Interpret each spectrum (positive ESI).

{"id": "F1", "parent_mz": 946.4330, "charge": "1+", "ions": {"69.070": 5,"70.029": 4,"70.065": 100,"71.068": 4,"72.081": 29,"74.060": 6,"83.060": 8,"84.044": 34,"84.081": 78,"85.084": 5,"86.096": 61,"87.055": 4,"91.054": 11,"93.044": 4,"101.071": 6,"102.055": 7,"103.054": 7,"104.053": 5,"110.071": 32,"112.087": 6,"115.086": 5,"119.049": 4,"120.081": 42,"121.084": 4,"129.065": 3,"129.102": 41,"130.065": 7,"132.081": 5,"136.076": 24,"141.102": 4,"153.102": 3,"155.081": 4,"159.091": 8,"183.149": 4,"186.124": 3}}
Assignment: By mass alone: 159.091 C10H11N2+, 136.076 C8H10NO+, 130.065 C9H8N+, 129.102 C6H13N2O+, 120.081 C8H10N+, 112.087 C5H10N3+, 110.071 C5H8N3+, 103.054 C8H7+, 102.055 C4H8NO2+, 101.071 C4H9N2O+, 91.054 C7H7+, 86.096 C5H12N+, 84.081 C5H10N+, 84.044 C4H6NO+, 83.060 C4H7N2+, 74.060 C3H8NO+, 72.081 C4H10N+, 70.065 C4H8N+. It comes off at 2.7 min.

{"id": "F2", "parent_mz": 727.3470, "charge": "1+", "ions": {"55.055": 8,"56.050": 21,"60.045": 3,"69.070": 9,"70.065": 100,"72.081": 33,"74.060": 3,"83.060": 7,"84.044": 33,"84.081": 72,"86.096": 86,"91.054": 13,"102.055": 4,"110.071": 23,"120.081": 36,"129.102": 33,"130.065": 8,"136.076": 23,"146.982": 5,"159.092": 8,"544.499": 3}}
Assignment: By mass alone: 136.076 C8H10NO+, 130.065 C9H8N+, 129.102 C6H13N2O+, 120.081 C8H10N+, 110.071 C5H8N3+, 91.054 C7H7+, 86.096 C5H12N+, 84.081 C5H10N+, 84.044 C4H6NO+, 83.060 C4H7N2+, 72.081 C4H10N+, 70.065 C4H8N+, 69.070 C5H9+, 56.050 C3H6N+, 55.055 C4H7+. Tentative formulas, best first: C44H47N4O6+ (95% of fragment height). It comes off at 2.7 min.

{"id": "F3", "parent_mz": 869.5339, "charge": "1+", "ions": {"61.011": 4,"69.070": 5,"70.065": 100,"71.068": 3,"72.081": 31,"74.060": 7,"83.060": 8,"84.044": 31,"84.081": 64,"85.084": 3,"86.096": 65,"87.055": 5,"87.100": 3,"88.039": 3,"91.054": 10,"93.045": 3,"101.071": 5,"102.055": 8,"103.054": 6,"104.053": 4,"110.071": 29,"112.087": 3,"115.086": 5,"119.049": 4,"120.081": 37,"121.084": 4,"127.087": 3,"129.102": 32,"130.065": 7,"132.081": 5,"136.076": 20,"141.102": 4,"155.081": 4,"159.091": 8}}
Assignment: By mass alone: 159.091 C10H11N2+, 136.076 C8H10NO+, 132.081 C9H10N+, 130.065 C9H8N+, 129.102 C6H13N2O+, 120.081 C8H10N+, 110.071 C5H8N3+, 103.054 C8H7+, 102.055 C4H8NO2+, 91.054 C7H7+, 86.096 C5H12N+, 84.081 C5H10N+, 84.044 C4H6NO+, 83.060 C4H7N2+, 74.060 C3H8NO+, 72.081 C4H10N+, 70.065 C4H8N+, 69.070 C5H9+. It comes off at 2.7 min.

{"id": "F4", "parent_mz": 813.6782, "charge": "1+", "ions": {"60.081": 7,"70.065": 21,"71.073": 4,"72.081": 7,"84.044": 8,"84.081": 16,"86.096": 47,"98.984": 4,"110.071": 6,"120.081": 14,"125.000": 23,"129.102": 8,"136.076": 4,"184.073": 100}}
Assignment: By mass alone: 129.102 C6H13N2O+, 120.081 C8H10N+, 110.071 C5H8N3+, 86.096 C5H12N+, 84.081 C5H10N+, 84.044 C4H6NO+, 72.081 C4H10N+, 70.065 C4H8N+, 60.081 C3H10N+. It comes off at 2.8 min.

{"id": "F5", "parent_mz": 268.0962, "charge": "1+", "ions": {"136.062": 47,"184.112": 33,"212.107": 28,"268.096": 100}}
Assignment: The ion is C16H14NO3+. Likely class: Coumarins and derivatives. May be an in-source fragment. Confidence 0.97. It comes off at 2.8 min.
Annotated peaks: 268.096 C16H14NO3+ (precursor) | 212.107 C14H14NO+ (C2O2 lost) | 184.112 C13H14N+ (C3O3 lost)

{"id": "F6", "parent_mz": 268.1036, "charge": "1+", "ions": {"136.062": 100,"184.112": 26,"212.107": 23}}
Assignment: Mass differences fit C5H8O4 to 136.062. By mass alone: 136.062 C5H6N5+. It comes off at 2.8 min.

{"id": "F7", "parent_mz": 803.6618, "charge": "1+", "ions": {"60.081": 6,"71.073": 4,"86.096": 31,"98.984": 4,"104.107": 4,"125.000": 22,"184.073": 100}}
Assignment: Tentative composition C45H92N2O7P+. This ion alone may not settle the call. Confidence 0.69. It comes off at 2.9 min.
Annotated peaks: 184.073 C5H15NO4P+ | 125.000 C2H6O4P+ | 98.984 H4O4P+ | 86.096 C5H12N+ | 60.081 C3H10N+

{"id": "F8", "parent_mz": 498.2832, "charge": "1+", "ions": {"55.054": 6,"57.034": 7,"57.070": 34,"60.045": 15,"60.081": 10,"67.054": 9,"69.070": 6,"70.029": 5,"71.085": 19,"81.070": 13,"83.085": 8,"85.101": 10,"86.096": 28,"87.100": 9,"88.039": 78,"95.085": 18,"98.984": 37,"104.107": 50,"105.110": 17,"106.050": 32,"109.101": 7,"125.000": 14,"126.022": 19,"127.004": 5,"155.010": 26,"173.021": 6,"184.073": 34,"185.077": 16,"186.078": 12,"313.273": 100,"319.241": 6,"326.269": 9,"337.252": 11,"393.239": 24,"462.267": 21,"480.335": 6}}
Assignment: Likely the lipid LPS 16:0 (C22H44NO9P, [M+H]+). Confidence 0.89. It comes off at 2.9 min.
Annotated peaks: 393.239 C19H38O6P+ | 326.269 C19H36NO3+ | 313.273 C19H37O3+ | 184.073 C5H15NO4P+ | 173.021 C3H10O6P+ | 155.010 C3H8O5P+ | 125.000 C2H6O4P+ | 109.101 C8H13+ | 106.050 C3H8NO3+ | 104.107 C5H14NO+ | 98.984 H4O4P+ | 95.085 C7H11+ | 88.039 C3H6NO2+ | 86.096 C5H12N+ | 85.101 C6H13+ | 83.085 C6H11+ | 81.070 C6H9+ | 71.085 C5H11+ | 70.029 C3H4NO+ | 69.070 C5H9+ | 67.054 C5H7+ | 60.081 C3H10N+ | 60.045 C2H6NO+ | 57.070 C4H9+ | 57.034 C3H5O+ | 55.054 C4H7+

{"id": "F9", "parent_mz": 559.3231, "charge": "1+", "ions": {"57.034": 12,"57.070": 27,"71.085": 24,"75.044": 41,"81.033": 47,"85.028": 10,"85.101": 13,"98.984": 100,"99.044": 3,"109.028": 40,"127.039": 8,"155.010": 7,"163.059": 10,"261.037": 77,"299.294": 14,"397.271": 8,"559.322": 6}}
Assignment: Tentatively the lipid LPI O-16:0 (C25H51O11P, [M+H]+). Confidence 0.67. It comes off at 2.9 min.
Annotated peaks: 559.322 C25H52O11P+ (precursor) | 397.271 C19H42O6P+ | 299.294 C19H39O2+ | 261.037 C6H14O9P+ | 163.059 C6H11O5+ | 155.010 C3H8O5P+ | 127.039 C6H7O3+ | 109.028 C6H5O2+ | 98.984 H4O4P+ | 85.101 C6H13+ | 85.028 C4H5O2+ | 81.033 C5H5O+ | 75.044 C3H7O2+ | 71.085 C5H11+ | 57.070 C4H9+ | 57.034 C3H5O+

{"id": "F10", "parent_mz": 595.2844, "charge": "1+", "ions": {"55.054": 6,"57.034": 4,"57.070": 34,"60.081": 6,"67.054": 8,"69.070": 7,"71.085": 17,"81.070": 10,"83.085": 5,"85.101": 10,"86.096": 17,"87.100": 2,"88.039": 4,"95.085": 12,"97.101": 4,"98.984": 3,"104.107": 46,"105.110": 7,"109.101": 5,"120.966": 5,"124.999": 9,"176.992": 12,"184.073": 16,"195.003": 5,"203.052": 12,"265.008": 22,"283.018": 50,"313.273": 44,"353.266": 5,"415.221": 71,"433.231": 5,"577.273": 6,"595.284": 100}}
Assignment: Mass differences fit C6H12O6 to 415.221. By mass alone: 109.101 C8H13+, 104.107 C5H14NO+, 97.101 C7H13+, 95.085 C7H11+, 88.039 C3H6NO2+, 86.096 C5H12N+, 85.101 C6H13+, 83.085 C6H11+, 81.070 C6H9+, 71.085 C5H11+, 69.070 C5H9+, 67.054 C5H7+, 60.081 C3H10N+, 57.070 C4H9+, 57.034 C3H5O+, 55.054 C4H7+. It comes off at 3.0 min.

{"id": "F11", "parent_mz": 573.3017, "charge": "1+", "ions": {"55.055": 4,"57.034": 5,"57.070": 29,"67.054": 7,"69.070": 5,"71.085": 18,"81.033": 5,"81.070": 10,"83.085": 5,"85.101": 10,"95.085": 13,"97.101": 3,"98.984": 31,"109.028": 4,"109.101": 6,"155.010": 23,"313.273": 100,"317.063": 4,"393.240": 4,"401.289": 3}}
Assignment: Tentatively the lipid LPI 16:0 (C25H49O12P, [M+H]+). Confidence 0.61. It comes off at 3.0 min.
Annotated peaks: 393.240 C19H38O6P+ | 313.273 C19H37O3+ | 155.010 C3H8O5P+ | 109.101 C8H13+ | 98.984 H4O4P+ | 95.085 C7H11+ | 85.101 C6H13+ | 83.085 C6H11+ | 81.070 C6H9+ | 81.033 C5H5O+ | 71.085 C5H11+ | 69.070 C5H9+ | 67.054 C5H7+ | 57.070 C4H9+ | 57.034 C3H5O+ | 55.055 C4H7+

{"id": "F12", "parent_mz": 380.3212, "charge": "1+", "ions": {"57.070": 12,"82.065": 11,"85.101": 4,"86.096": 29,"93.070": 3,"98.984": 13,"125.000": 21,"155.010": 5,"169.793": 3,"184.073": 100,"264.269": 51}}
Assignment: By mass alone: 86.096 C5H12N+, 82.065 C5H8N+, 57.070 C4H9+. It comes off at 3.1 min.

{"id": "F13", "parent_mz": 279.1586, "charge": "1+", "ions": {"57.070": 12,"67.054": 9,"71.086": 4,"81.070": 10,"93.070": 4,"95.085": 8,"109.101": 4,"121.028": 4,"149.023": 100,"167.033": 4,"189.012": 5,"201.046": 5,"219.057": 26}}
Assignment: Ion C16H23O4+, likely [M+H]+ of C16H22O4; structure open. Likely class: Benzene and substituted derivatives. Confidence 0.95. It comes off at 3.1 min.
Candidates for C16H22O4 [M+H]+, with the chance of each: Dibutyl phthalate, CCCCOC(=O)c1ccccc1C(=O)OCCCC: 0.30 | Diisobutyl phthalate, CC(C)COC(=O)c1ccccc1C(=O)OCC(C)C: 0.08 | something else: 0.62
Annotated peaks: 149.023 C8H5O3+ | 95.085 C7H11+ | 93.070 C7H9+ | 81.070 C6H9+ | 71.086 C5H11+ | 67.054 C5H7+ | 57.070 C4H9+

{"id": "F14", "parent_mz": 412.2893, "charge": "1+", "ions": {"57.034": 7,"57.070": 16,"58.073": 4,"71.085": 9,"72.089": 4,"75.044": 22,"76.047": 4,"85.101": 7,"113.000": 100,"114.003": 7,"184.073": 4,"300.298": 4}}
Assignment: By mass alone: 85.101 C6H13+, 75.044 C3H7O2+, 71.085 C5H11+, 57.070 C4H9+, 57.034 C3H5O+. It comes off at 3.2 min.

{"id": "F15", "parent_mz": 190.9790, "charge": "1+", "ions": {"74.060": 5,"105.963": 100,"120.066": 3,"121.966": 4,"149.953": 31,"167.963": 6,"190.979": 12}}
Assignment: Reads as inorganic or metal-containing ion. Confidence 0.80. It comes off at 3.2 min.

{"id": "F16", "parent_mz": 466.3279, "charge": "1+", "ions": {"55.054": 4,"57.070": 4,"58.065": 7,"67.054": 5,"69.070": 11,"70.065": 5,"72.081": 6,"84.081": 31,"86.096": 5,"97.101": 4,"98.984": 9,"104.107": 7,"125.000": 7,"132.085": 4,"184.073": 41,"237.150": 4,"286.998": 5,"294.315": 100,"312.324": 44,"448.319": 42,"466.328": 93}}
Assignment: Ion C23H49NO6P+, likely [M+H]+ of C23H48NO6P; structure open. Likely class: Glycerophospholipids. Confidence 0.71. It comes off at 3.5 min.
Annotated peaks: 466.328 C23H49NO6P+ (precursor) | 448.319 C23H47NO5P+ (H2O lost) | 294.315 C20H40N+ | 184.073 C5H15NO4P+ | 125.000 C2H6O4P+ | 104.107 C5H14NO+ | 98.984 H4O4P+ | 97.101 C7H13+ | 86.096 C5H12N+ | 84.081 C5H10N+ | 72.081 C4H10N+ | 70.065 C4H8N+ | 69.070 C5H9+ | 67.054 C5H7+ | 58.065 C3H8N+ | 57.070 C4H9+ | 55.054 C4H7+

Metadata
MS platform: Q Exactive
This injection: method: C8 reverse phase, positive ESI, Q Exactive Plus, ddMS2; run type: blank
Dataset: Mice GIMap Stomach Positive
